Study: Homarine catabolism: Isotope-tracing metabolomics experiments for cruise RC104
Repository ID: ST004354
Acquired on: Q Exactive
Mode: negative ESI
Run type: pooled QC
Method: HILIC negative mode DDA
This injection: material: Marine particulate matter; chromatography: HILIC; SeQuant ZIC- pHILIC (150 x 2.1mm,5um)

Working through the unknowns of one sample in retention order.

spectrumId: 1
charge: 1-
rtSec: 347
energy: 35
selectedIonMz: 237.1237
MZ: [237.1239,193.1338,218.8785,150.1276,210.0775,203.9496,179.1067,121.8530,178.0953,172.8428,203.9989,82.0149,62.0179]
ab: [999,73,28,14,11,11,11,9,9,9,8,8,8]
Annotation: The ion is C12H17N2O3-. A better scan would help confirm this.

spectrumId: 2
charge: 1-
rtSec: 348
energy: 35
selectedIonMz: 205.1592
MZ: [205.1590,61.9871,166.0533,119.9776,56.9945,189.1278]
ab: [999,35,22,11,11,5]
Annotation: Ion formula probably C14H21O-.

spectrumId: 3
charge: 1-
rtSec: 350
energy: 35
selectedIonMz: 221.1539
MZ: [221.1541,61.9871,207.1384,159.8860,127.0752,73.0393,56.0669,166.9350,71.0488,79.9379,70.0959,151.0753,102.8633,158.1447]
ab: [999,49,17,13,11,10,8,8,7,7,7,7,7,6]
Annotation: Ion formula probably C14H21O2-. A better scan would help confirm this.
